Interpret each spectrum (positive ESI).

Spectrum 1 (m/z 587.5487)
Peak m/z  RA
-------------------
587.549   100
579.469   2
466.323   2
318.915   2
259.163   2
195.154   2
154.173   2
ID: The ion is C36H72N2NaO2+. This ion alone may not settle the call. RT 374 s.

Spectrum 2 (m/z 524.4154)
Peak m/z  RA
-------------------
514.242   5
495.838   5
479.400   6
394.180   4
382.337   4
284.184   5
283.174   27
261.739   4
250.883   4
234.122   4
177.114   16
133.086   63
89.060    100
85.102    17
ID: Fragments: 283.174 C12H27O7+, 85.102 C6H13+. C27H58NO8+; most likely C27H54O8 as [M+NH4]+. No structure assigned. RT 349 s.

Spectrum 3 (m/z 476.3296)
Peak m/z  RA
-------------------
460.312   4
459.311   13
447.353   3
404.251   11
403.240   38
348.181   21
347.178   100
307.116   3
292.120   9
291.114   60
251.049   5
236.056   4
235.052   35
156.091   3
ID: Tentatively bis(2,4-ditert-butylphenyl) hydrogen phosphite, CC(C)(C)c1ccc(OP(O)Oc2ccc(C(C)(C)C)cc2C(C)(C)C)c(C(C)(C)C)c1 (C28H43O3P, [M+NH4]+). Class: Benzene and substituted derivatives. RT 362 s.
Ranked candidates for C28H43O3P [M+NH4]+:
57% bis(2,4-ditert-butylphenyl) hydrogen phosphite, CC(C)(C)c1ccc(OP(O)Oc2ccc(C(C)(C)C)cc2C(C)(C)C)c(C(C)(C)C)c1
43% something else

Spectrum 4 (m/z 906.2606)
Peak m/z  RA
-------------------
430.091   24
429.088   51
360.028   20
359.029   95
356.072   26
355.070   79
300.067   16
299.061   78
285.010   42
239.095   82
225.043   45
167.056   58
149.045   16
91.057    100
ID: Reads as siloxane background ion. RT 356 s.

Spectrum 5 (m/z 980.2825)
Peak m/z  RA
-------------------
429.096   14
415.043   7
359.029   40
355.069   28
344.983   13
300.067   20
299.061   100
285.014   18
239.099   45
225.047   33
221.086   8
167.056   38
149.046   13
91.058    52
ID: Reads as siloxane background ion. RT 373 s.

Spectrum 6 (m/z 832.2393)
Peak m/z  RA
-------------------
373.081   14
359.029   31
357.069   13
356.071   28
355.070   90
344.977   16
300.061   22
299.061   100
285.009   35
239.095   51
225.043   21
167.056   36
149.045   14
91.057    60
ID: Reads as siloxane background ion. RT 345 s.

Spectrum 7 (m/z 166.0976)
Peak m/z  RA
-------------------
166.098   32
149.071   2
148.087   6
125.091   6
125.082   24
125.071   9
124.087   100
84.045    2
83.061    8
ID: Losses from the precursor: C2H2O to 124.087. Fragment formulas: 148.087 C8H10N3+, 125.071 C6H9N2O+, 124.087 C6H10N3+, 83.061 C4H7N2+. C8H12N3O+; most likely C8H11N3O as [M+H]+. No structure assigned. RT 368 s.
Ranked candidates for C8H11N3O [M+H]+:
9% N-(2,5-dimethylpyrimidin-4-yl)acetamide, CC(=O)Nc1nc(C)ncc1C (in silico)
4% CC(=O)Nc1cnc(C)nc1C (in silico)
4% CC(=O)Nc1nc(C)cnc1C (in silico)
83% something else

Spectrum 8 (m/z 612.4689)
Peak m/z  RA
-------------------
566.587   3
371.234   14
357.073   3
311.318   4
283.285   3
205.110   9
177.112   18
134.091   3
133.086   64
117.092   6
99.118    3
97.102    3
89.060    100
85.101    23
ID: Peaks explained: 133.086 C6H13O3+, 89.060 C4H9O2+. C31H66NO10+; most likely C31H62O10 as [M+NH4]+. No structure assigned. RT 347 s.

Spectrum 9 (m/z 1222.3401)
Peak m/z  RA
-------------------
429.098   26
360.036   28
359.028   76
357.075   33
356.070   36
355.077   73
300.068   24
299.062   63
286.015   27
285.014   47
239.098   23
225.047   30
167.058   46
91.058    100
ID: Reads as siloxane background ion. RT 371 s.

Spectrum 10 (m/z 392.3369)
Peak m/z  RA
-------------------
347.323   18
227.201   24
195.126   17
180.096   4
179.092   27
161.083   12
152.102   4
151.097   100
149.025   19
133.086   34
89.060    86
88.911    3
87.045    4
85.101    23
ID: Ion formula probably C21H46NO5+. RT 351 s.
Ranked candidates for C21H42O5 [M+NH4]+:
16% CCCCCCCCCCCCCCOCCOCCOCCOC=O (in silico)
84% something else

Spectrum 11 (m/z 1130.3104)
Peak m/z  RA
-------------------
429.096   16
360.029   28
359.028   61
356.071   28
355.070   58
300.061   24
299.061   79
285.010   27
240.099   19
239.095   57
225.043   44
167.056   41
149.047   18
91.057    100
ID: Reads as siloxane background ion. RT 376 s.

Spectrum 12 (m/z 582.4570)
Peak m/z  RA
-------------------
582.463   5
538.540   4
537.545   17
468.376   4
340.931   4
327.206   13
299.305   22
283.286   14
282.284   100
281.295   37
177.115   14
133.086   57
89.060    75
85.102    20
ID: Ion formula probably C30H64NO9+. Much of the strong signal is not assigned to this ion. RT 354 s.

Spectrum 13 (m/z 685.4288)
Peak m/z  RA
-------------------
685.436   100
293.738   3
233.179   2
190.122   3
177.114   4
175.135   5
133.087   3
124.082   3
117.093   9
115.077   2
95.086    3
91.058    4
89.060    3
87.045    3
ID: Fragments with one fitting formula: 95.086 C7H11+, 89.060 C4H9O2+, 87.045 C4H7O2+. Possible markers: 89.060 (polyethylene glycol unit). RT 354 s.

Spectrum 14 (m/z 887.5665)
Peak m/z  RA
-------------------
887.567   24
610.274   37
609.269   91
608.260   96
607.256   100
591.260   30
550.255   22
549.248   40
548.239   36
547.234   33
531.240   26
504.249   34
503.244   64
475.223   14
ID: Ion formula probably C55H75N4O6+. Class: Tetrapyrroles and derivatives. RT 368 s.
Ranked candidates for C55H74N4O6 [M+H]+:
18% Bacteriochlorophyll B, CC=C1c2cc3[nH]c4c(c3C)C(=O)C(C(=O)OC)c4c3nc(cc4[nH]c(cc(n2)C1C)c(C(C)=O)c4C)C(C)C3CCC(=O)OCC=C(C)CCCC(C)CCCC(C)CCCC(C)C
8% C=Cc1c2[nH]c(c1C)C=C1NC(=C3c4[nH]c(c(C)c4C(=O)C3C(=O)OC)C=c3[nH]c(c(C=O)c3CC)=C2)C(CCC(=O)OCC=C(C)CCCC(C)CCCC(C)CCCC(C)C)C1C
4% C=Cc1c(=CO)c2cc3nc(c4c5nc(cc6[nH]c(cc1[nH]2)c(C)c6CC)=C(C)C5=C(O)C4C(=O)OC)C(CCC(=O)OCC=C(C)CCCC(C)CCCC(C)CCCC(C)C)C3C
3% C=Cc1c(C)c2[nH]c1=CC1=C(C=O)C(CC)C(=Cc3[nH]c4c(c3C)C(=O)C(C(=O)OC)C4=C3N=C(C=2)C(C)C3CCC(=O)OCC=C(C)CCCC(C)CCCC(C)CCCC(C)C)N1
67% something else

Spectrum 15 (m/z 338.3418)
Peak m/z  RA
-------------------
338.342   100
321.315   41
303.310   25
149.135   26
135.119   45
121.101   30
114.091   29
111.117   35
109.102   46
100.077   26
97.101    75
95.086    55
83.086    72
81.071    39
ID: Losses from the precursor: NH3 to 321.315. Tentatively the lipid FA 22:1 amide (C22H43NO, [M+H]+). RT 369 s.

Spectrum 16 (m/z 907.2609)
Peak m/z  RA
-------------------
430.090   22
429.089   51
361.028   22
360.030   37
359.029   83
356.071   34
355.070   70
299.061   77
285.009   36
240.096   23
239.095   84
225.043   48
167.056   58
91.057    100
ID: Reads as siloxane background ion. RT 350 s.

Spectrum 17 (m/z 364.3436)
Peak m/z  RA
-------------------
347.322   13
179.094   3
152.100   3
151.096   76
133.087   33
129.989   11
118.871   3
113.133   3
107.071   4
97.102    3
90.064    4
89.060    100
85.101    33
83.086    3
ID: [M+NH4]+ of C20H42O4; a weak lead is 2-[2-(2-tetradecoxyethoxy)ethoxy]ethanol, CCCCCCCCCCCCCCOCCOCCOCCO or something close to it. Class: Organooxygen compounds. RT 344 s.
Ranked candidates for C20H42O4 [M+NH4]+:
61% 2-[2-(2-tetradecoxyethoxy)ethoxy]ethanol, CCCCCCCCCCCCCCOCCOCCOCCO
39% something else

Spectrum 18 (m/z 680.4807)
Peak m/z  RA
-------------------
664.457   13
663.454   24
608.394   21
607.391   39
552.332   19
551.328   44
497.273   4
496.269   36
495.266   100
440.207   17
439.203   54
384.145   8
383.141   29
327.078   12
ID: Losses from the precursor: NH3 to 663.454. Peaks explained: 551.328 C34H48O4P+, 495.266 C30H40O4P+, 439.203 C26H32O4P+. Likely Tris(2,4-di-tert-butylphenyl)phosphate, CC(C)(C)c1ccc(OP(=O)(Oc2ccc(C(C)(C)C)cc2C(C)(C)C)Oc2ccc(C(C)(C)C)cc2C(C)(C)C)c(C(C)(C)C)c1 (C42H63O4P, [M+NH4]+). Class: Organic phosphoric acids and derivatives. RT 352 s.
Ranked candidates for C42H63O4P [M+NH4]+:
86% Tris(2,4-di-tert-butylphenyl)phosphate, CC(C)(C)c1ccc(OP(=O)(Oc2ccc(C(C)(C)C)cc2C(C)(C)C)Oc2ccc(C(C)(C)C)cc2C(C)(C)C)c(C(C)(C)C)c1
14% something else

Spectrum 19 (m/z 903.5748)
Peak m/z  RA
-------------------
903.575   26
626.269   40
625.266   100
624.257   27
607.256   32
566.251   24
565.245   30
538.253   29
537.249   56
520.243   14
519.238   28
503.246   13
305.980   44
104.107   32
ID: Fragments with one fitting formula: 104.107 C5H14NO+. Possible markers: 104.107 (choline). RT 343 s.

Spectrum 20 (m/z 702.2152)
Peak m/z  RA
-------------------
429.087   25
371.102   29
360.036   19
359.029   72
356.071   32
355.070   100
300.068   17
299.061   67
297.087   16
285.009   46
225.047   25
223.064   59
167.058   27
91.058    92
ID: Reads as siloxane background ion. RT 364 s.

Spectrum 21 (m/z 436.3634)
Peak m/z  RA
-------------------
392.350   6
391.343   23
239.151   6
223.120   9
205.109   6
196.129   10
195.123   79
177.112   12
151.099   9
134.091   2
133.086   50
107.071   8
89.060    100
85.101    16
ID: Losses from the precursor: CH3NO to 391.343. Assigned ions: 391.343 C22H47O5+, 195.123 C8H19O5+, 85.101 C6H13+. C23H50NO6+; most likely C23H46O6 as [M+NH4]+. No structure assigned. Class: Carboxylic acids and derivatives. RT 350 s.
Ranked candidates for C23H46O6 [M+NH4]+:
14% CCCCCCCCCCCCCCOCCOCCOCCOCCOC=O (in silico)
86% something else

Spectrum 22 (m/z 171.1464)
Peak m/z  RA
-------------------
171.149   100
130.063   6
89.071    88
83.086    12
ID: Fragment formulas: 89.071 C3H9N2O+, 83.086 C6H11+. C9H19N2O+; most likely C9H18N2O as [M+H]+. No structure assigned. RT 359 s.

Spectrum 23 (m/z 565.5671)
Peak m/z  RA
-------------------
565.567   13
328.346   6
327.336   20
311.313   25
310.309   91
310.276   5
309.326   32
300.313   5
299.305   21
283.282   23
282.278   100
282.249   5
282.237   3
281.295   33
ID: Likely N-[2-(hexadecanoylamino)ethyl]octadecanamide, CCCCCCCCCCCCCCCCCC(=O)NCCNC(=O)CCCCCCCCCCCCCCC or a close isomer (C36H72N2O2, [M+H]+). Class: Fatty Acyls. RT 342 s.
Ranked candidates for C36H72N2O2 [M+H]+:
73% N-[2-(hexadecanoylamino)ethyl]octadecanamide, CCCCCCCCCCCCCCCCCC(=O)NCCNC(=O)CCCCCCCCCCCCCCC
27% something else

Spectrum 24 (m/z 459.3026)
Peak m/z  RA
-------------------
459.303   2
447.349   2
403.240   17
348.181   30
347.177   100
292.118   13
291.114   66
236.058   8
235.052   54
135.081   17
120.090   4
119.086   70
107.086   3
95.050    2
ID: Losses from the precursor: C4H8 to 403.240. Fragment formulas: 403.240 C24H36O3P+, 347.177 C20H28O3P+, 291.114 C16H20O3P+, 235.052 C12H12O3P+, 119.086 C9H11+. C28H44O3P+; most likely C28H43O3P as [M+H]+. No structure assigned. Class: Benzene and substituted derivatives. RT 361 s.
Ranked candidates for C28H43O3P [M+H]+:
49% bis(2,4-ditert-butylphenyl) hydrogen phosphite, CC(C)(C)c1ccc(OP(O)Oc2ccc(C(C)(C)C)cc2C(C)(C)C)c(C(C)(C)C)c1
3% bis(3,5-ditert-butylphenyl) hydrogen phosphite, CC(C)(C)c1cc(OP(O)Oc2cc(C(C)(C)C)cc(C(C)(C)C)c2)cc(C(C)(C)C)c1
3% bis(3,4-ditert-butylphenyl) hydrogen phosphite, CC(C)(C)c1ccc(OP(O)Oc2ccc(C(C)(C)C)c(C(C)(C)C)c2)cc1C(C)(C)C
45% something else

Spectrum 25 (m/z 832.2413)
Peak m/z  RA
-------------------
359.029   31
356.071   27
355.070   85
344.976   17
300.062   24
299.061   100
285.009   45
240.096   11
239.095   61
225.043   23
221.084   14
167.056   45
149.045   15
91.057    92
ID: Reads as siloxane background ion. RT 369 s.

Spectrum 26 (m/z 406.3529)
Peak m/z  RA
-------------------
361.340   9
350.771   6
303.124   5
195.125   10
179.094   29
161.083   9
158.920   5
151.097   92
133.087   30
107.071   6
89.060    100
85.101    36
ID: Main product ions: 151.097 C6H15O4+, 85.101 C6H13+. C22H48NO5+; most likely C22H44O5 as [M+NH4]+. No structure assigned. RT 356 s.
Ranked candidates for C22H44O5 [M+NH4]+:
14% CCCCCCCCCCCCCCCOCCOCCOCCOC=O (in silico)
86% something else

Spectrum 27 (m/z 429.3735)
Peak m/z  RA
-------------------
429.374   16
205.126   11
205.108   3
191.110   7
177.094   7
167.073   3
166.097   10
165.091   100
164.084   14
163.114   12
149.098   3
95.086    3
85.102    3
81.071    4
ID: Ion formula probably C29H49O2+. The call may need more than this one scan. RT 367 s.

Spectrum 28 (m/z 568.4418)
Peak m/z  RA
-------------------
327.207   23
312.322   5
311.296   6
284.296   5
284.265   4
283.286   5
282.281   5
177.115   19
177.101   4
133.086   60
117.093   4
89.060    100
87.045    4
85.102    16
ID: Main product ions: 133.086 C6H13O3+, 89.060 C4H9O2+. Ion formula probably C29H62NO9+. RT 348 s.

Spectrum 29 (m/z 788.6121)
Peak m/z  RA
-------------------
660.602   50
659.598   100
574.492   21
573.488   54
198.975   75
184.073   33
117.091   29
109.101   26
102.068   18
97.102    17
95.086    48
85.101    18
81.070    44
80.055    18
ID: Fragments with one fitting formula: 117.091 C6H13O2+, 95.086 C7H11+, 81.070 C6H9+. RT 360 s.

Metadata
Organism or sample type: Zea mays with Bacillus subtilis
Instrument: Q-Exactive
Preparation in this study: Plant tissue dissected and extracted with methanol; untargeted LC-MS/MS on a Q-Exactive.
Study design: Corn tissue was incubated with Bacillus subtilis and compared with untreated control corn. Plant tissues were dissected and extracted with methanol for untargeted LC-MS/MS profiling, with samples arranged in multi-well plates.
Material: corn plant tissue
Extract: methanol
Treatment: Bacillus subtilis inoculation
Dataset: Corn-Bacillus Interaction V
Keywords: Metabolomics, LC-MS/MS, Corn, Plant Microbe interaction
